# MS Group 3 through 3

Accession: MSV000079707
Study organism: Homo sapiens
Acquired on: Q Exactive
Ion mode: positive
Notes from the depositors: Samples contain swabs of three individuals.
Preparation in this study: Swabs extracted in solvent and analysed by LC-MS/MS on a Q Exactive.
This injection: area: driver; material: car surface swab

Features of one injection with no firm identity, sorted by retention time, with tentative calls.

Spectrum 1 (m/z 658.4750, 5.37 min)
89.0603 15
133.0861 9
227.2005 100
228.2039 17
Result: Tentatively CCCCCCCCCCCC(=O)OCCOCCOCCOCCOCCOCCOCCOCCOCCOCCO or a related isomer (C32H64O12, [M+NH4]+). Likely class: Fatty Acyls. Estimated probability 0.69.
Peak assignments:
89.0603: C4H9O2+
133.0861: C6H13O3+
227.2005: C14H27O2+
Candidates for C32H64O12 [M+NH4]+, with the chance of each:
CCCCCCCCCCCC(=O)OCCOCCOCCOCCOCCOCCOCCOCCOCCOCCO 69%
something else 31%

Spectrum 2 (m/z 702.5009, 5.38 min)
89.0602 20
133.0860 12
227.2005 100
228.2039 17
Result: [M+NH4]+ of C34H68O13; probably CCCCCCCCCCCC(=O)OCCOCCOCCOCCOCCOCCOCCOCCOCCOCCOCCO or a near isomer. Likely class: Fatty Acyls. Estimated probability 0.74.
Peak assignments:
89.0602: C4H9O2+
133.0860: C6H13O3+
227.2005: C14H27O2+
Candidates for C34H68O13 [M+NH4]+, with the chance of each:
CCCCCCCCCCCC(=O)OCCOCCOCCOCCOCCOCCOCCOCCOCCOCCOCCO 74%
something else 26%

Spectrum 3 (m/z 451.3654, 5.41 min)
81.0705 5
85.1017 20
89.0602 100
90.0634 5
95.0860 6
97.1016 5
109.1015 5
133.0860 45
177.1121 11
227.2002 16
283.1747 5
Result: Tentatively Hexaethylene glycol monododecyl ether, CCCCCCCCCCCCOCCOCCOCCOCCOCCOCCO or a related isomer (C24H50O7, [M+H]+). Likely class: Organooxygen compounds. Estimated probability 0.54.
Peak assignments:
81.0705: C6H9+
85.1017: C6H13+
95.0860: C7H11+
97.1016: C7H13+
109.1015: C8H13+
227.2002: C14H27O2+
283.1747: C12H27O7+
Candidates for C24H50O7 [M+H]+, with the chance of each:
Hexaethylene glycol monododecyl ether, CCCCCCCCCCCCOCCOCCOCCOCCOCCOCCO 54%
something else 46%

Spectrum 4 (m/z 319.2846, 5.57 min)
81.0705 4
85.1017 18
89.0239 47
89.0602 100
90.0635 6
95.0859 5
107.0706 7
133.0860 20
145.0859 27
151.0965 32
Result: Tentatively Triethylene Glycol Monododecyl Ether, CCCCCCCCCCCCOCCOCCOCCO or a related isomer (C18H38O4, [M+H]+). Likely class: Organooxygen compounds. Estimated probability 0.57.
Peak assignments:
81.0705: C6H9+
85.1017: C6H13+
89.0239: C3H5O3+
95.0859: C7H11+
107.0706: C4H11O3+
145.0859: C7H13O3+
151.0965: C6H15O4+
Candidates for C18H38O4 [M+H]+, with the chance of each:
Triethylene Glycol Monododecyl Ether, CCCCCCCCCCCCOCCOCCOCCO 57%
2-[2-[2-(3-methylundecoxy)ethoxy]ethoxy]ethanol, CCCCCCCCC(C)CCOCCOCCOCCO 3%
something else 40%

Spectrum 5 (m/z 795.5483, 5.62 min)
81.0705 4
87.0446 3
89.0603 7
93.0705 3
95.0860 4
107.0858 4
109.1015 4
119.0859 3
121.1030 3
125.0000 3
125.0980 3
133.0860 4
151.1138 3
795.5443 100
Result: Fragments with one fitting formula: 119.0859 C9H11+, 109.1015 C8H13+, 107.0858 C8H11+, 95.0860 C7H11+, 93.0705 C7H9+, 89.0603 C4H9O2+, 87.0446 C4H7O2+, 81.0705 C6H9+. Commonly read as 89.0603 (polyethylene glycol unit), though other structures fit.

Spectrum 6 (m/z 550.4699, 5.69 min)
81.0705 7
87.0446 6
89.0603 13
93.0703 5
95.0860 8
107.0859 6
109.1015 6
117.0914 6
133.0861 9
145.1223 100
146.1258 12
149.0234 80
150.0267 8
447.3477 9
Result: Fragments with one fitting formula: 117.0914 C6H13O2+, 109.1015 C8H13+, 107.0859 C8H11+, 95.0860 C7H11+, 93.0703 C7H9+, 89.0603 C4H9O2+, 87.0446 C4H7O2+, 81.0705 C6H9+.

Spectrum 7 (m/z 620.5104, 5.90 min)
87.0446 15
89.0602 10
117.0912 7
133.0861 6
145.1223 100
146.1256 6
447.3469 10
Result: Candidate ion formulas, none certain: C34H70NO8+, score 0.68. Under C34H70NO8+: fragment formulas: 145.1223 C8H17O2+, 117.0912 C6H13O2+, 87.0446 C4H7O2+.

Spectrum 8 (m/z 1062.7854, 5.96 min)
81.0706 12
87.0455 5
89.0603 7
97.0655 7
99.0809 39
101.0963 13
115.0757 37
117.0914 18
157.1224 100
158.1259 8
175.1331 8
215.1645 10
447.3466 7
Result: Fragments with one fitting formula: 117.0914 C6H13O2+, 115.0757 C6H11O2+, 101.0963 C6H13O+, 99.0809 C6H11O+, 97.0655 C6H9O+, 89.0603 C4H9O2+, 81.0706 C6H9+.

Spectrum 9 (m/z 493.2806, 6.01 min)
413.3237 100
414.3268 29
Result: [M+Na]+ of C22H46O8S; probably CCCCCCCCCCCCCCOCCOCCOCCOCCOS(=O)(=O)O or a near isomer. Likely class: Organic sulfuric acids and derivatives. Estimated probability 0.74.
Peak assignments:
413.3237: C22H46NaO5+
Candidates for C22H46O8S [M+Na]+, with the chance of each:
CCCCCCCCCCCCCCOCCOCCOCCOCCOS(=O)(=O)O 74%
something else 26%

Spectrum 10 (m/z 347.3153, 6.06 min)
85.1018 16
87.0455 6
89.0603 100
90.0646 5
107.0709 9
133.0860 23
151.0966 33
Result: [M+H]+ of C20H42O4; probably 2-[2-(2-tetradecoxyethoxy)ethoxy]ethanol, CCCCCCCCCCCCCCOCCOCCOCCO or a near isomer. Estimated probability 0.72.
Peak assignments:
85.1018: C6H13+
107.0709: C4H11O3+
151.0966: C6H15O4+
Candidates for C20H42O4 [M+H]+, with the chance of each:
2-[2-(2-tetradecoxyethoxy)ethoxy]ethanol, CCCCCCCCCCCCCCOCCOCCOCCO 72%
something else 28%

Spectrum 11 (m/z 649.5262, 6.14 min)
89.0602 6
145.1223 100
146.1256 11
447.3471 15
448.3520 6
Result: Fragments with one fitting formula: 89.0602 C4H9O2+. Candidate ion formulas, none certain: C37H69N4O5+, score 0.09.

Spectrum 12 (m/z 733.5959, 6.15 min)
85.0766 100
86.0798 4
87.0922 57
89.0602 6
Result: Fragments with one fitting formula: 89.0602 C4H9O2+, 87.0922 C4H11N2+, 85.0766 C4H9N2+. Candidate ion formulas, none certain: C40H81N2O9+, score 0.22.

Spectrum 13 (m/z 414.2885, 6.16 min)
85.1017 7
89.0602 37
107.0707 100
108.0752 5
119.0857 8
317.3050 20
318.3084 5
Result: Tentatively 2-(2-pentadecoxyethoxy)ethyl hydrogen sulfate, CCCCCCCCCCCCCCCOCCOCCOS(=O)(=O)O or a related isomer (C19H40O6S, [M+NH4]+). Likely class: Organic sulfuric acids and derivatives. Estimated probability 0.68.
Peak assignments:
85.1017: C6H13+
89.0602: C4H9O2+
107.0707: C4H11O3+
119.0857: C9H11+
317.3050: C19H41O3+
Candidates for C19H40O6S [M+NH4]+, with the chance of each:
2-(2-pentadecoxyethoxy)ethyl hydrogen sulfate, CCCCCCCCCCCCCCCOCCOCCOS(=O)(=O)O 68%
something else 32%

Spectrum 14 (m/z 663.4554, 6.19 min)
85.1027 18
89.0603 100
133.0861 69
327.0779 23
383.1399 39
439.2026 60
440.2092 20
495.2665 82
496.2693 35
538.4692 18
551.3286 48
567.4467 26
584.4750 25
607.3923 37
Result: Likely formula C42H63O4P ([M+H]+, ion C42H64O4P+).

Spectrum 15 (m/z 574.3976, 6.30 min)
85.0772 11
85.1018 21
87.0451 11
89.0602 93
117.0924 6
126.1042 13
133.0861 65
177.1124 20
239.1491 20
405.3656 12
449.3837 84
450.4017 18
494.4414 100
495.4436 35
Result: Neutral losses: SO3 to 494.4414. Fragments with one fitting formula: 89.0602 C4H9O2+, 85.1018 C6H13+. Commonly read as 89.0602 (polyethylene glycol unit), though other structures fit.

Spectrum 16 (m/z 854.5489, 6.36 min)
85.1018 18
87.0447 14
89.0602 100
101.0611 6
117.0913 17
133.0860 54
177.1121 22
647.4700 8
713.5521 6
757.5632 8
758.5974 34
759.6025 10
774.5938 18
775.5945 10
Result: Neutral losses: SO3 to 774.5938. Fragments with one fitting formula: 117.0913 C6H13O2+, 89.0602 C4H9O2+, 87.0447 C4H7O2+, 85.1018 C6H13+. Commonly read as 89.0602 (polyethylene glycol unit), though other structures fit.

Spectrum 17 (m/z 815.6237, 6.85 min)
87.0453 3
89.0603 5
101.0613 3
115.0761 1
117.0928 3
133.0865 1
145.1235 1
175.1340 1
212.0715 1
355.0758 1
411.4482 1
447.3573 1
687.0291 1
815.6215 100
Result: Fragments with one fitting formula: 133.0865 C6H13O3+, 115.0761 C6H11O2+, 89.0603 C4H9O2+. Commonly read as 133.0865 (polyethylene glycol unit), 89.0603 (polyethylene glycol unit), though other structures fit.

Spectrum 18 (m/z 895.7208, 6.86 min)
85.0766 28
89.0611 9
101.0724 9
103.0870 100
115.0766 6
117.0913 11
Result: Fragments with one fitting formula: 117.0913 C6H13O2+, 103.0870 C4H11N2O+, 85.0766 C4H9N2+.

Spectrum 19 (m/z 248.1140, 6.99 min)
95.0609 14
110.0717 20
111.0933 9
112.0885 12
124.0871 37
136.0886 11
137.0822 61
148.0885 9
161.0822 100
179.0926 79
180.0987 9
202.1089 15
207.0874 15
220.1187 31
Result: Neutral losses: CO to 220.1187, CH2O2 to 202.1089. Candidate ion formulas, none certain: C11H14N5O2+, score 0.88. The first would be C11H13N5O2 as [M+H]+. Under C11H14N5O2+: peaks explained: 220.1187 C10H14N5O+, 207.0874 C9H11N4O2+, 202.1089 C10H12N5+, 179.0926 C8H11N4O+, 161.0822 C8H9N4+, 137.0822 C6H9N4+, 124.0871 C6H10N3+, 110.0717 C5H8N3+, 95.0609 C5H7N2+.

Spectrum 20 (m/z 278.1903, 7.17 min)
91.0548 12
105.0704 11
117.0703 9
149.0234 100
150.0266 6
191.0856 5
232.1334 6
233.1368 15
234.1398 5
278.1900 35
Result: Ion formula C20H24N+; adduct and structure open. Some main peaks are unassigned, so the spectrum may be mixed.

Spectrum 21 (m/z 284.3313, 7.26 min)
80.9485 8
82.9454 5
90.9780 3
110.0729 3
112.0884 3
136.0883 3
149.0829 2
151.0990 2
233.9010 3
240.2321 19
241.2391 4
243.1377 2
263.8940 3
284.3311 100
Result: Ion formula probably C19H42N+.

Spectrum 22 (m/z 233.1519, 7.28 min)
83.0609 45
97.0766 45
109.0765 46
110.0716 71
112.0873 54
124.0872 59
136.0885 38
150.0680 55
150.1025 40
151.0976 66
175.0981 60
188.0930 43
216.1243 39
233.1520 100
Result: Ion formula probably C11H17N6+. Another ion of the same compound would help confirm this. Estimated probability 0.75.
Peak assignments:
83.0609: C4H7N2+
97.0766: C5H9N2+
109.0765: C6H9N2+
110.0716: C5H8N3+
112.0873: C5H10N3+
124.0872: C6H10N3+
150.1025: C8H12N3+
151.0976: C7H11N4+
175.0981: C9H11N4+
188.0930: C9H10N5+
216.1243: C11H14N5+
233.1520: precursor

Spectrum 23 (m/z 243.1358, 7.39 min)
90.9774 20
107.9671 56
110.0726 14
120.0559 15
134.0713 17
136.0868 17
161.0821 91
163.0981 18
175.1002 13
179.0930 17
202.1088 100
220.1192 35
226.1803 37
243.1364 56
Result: Ion formula C12H15N6+; adduct and structure open. Another ion of the same compound would help confirm this.

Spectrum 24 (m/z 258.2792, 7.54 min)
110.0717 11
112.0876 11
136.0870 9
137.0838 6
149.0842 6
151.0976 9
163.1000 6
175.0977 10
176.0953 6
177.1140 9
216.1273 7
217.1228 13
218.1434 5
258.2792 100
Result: No confident match or formula.

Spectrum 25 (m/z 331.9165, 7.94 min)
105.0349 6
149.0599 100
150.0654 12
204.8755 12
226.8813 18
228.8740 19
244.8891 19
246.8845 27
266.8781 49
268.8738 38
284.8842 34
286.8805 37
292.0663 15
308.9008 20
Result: Reads as inorganic or metal-containing ion. Estimated probability 0.80.

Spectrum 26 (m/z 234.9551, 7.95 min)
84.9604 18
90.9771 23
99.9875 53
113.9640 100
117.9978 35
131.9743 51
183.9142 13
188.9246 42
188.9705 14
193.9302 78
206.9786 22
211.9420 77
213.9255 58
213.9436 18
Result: Reads as inorganic or metal-containing ion. Estimated probability 0.80.

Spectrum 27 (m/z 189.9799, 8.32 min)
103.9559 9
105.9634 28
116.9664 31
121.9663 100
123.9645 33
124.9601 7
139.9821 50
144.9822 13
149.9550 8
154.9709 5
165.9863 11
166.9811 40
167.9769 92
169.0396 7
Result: Reads as inorganic or metal-containing ion. Estimated probability 0.80.
